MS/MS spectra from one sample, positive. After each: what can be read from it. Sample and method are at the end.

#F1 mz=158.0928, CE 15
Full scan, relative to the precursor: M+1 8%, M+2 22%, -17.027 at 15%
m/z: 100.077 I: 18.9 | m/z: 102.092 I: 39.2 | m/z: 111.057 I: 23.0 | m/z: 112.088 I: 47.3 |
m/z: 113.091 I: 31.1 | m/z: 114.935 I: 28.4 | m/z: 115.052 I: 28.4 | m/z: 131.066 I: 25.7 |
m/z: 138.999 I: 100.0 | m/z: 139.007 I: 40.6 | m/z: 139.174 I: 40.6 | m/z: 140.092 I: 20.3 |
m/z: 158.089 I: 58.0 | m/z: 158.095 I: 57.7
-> Tentative composition C6H12N3O2+. Possibly formed in the source. Some main peaks are unassigned, so the spectrum may be mixed. It comes off at 65 s.

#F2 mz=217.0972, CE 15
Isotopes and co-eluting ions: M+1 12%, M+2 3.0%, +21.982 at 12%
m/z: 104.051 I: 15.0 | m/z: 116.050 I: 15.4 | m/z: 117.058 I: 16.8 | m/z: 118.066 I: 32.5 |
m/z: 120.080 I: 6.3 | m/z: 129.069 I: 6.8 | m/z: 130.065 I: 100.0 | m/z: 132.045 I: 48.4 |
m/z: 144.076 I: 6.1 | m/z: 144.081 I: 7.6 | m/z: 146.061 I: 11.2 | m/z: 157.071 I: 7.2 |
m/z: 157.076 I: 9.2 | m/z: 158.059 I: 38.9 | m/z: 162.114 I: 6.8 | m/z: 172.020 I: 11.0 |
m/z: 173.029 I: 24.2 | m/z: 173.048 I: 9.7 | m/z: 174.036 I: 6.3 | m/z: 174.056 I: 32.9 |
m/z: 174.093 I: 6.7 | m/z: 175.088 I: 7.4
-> Tentative composition C12H13N2O2+. It comes off at 138 s.

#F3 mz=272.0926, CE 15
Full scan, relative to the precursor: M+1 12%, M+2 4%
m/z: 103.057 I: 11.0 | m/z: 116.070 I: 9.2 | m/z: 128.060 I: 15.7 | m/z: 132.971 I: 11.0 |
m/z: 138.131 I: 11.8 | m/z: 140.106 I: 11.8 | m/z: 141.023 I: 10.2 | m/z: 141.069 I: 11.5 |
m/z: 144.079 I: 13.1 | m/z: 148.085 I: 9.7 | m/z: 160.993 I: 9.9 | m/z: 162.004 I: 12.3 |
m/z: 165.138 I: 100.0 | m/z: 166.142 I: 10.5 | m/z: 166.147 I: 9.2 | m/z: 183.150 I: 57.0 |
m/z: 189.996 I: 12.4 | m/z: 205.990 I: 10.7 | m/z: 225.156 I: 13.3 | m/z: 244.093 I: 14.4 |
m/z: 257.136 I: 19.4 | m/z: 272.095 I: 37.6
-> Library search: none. Formula: undetermined. Small ions: 116.070 C5H10NO2+. It comes off at 147 s.

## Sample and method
Instrument: Waters SYNAPT G2-S
